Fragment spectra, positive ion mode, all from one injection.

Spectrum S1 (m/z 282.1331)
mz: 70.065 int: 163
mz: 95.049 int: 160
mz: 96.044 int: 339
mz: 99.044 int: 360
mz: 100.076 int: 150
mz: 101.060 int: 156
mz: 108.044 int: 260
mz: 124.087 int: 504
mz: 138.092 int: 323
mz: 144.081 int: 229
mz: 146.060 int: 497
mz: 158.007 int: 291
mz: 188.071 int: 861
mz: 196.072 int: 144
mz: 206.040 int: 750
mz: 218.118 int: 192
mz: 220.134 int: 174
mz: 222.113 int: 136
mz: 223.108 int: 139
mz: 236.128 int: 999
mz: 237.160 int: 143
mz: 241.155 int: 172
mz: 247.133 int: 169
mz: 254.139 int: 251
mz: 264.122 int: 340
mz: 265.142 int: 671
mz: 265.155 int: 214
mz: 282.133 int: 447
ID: Mass differences fit H2O to 264.122, CO to 254.139, CH2O2 to 236.128, CH2O2 + H2O to 218.118. Low-mass fragments fit 144.081 C10H10N+, 138.092 C8H12NO+, 124.087 C6H10N3+, 108.044 C6H6NO+, 101.060 C5H9O2+, 100.076 C5H10NO+, 99.044 C5H7O2+, 96.044 C5H6NO+, 95.049 C6H7O+, 70.065 C4H8N+. Retention 2.4 min.

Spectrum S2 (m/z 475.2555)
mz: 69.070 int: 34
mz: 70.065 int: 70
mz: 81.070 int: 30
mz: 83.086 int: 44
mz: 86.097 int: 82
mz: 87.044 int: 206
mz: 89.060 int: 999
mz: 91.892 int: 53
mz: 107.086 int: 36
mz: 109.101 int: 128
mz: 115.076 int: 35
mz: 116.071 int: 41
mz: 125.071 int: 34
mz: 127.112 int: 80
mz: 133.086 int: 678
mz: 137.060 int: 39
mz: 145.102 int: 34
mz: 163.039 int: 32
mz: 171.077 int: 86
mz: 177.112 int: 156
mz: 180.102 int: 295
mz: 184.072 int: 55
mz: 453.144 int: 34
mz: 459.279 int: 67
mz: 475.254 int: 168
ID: Ranked ion formulas (unconfirmed): C24H35N4O6+ 0.27. Low-mass fragments fit 171.077 C7H11N2O3+, 133.086 C6H13O3+, 127.112 C8H15O+, 109.101 C8H13+, 89.060 C4H9O2+, 87.044 C4H7O2+, 86.097 C5H12N+, 70.065 C4H8N+. Retention 3.0 min.

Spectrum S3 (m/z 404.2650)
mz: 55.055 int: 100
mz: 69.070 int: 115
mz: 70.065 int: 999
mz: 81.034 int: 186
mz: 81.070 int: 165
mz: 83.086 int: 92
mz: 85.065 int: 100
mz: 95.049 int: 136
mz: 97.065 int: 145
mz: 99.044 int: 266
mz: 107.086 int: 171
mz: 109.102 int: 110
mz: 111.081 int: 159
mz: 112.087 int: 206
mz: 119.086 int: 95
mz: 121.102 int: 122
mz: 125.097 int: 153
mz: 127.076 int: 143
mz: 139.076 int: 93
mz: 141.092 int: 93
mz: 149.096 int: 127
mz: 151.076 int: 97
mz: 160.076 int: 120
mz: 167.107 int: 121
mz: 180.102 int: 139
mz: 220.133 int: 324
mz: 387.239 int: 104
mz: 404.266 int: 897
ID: Ion C21H34N5O3+, likely [M+H]+ of C21H33N5O3; structure open. A better scan would help confirm this. (p = 0.73). Retention 3.3 min.
Peaks: m/z 404.266 C21H34N5O3+ (precursor); m/z 387.239 C21H31N4O3+ loss of NH3; m/z 220.133 C13H18NO2+; m/z 180.102 C10H14NO2+; m/z 167.107 C10H15O2+; m/z 160.076 C10H10NO+; m/z 151.076 C9H11O2+; m/z 149.096 C10H13O+; m/z 141.092 C8H13O2+; m/z 139.076 C8H11O2+; m/z 127.076 C7H11O2+; m/z 125.097 C8H13O+; m/z 121.102 C9H13+; m/z 119.086 C9H11+; m/z 112.087 C5H10N3+; m/z 111.081 C7H11O+; m/z 109.102 C8H13+; m/z 107.086 C8H11+; m/z 99.044 C5H7O2+; m/z 97.065 C6H9O+; m/z 95.049 C6H7O+; m/z 85.065 C5H9O+; m/z 83.086 C6H11+; m/z 81.070 C6H9+; m/z 81.034 C5H5O+; m/z 70.065 C4H8N+; m/z 69.070 C5H9+; m/z 55.055 C4H7+

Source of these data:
Sample origin: Homo sapiens
Acquired on: Q Exactive
Study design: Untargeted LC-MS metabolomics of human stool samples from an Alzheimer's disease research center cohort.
Material: stool
Study: U19 Stanford ADRC Samples
Tags: metabolomics, stool samples
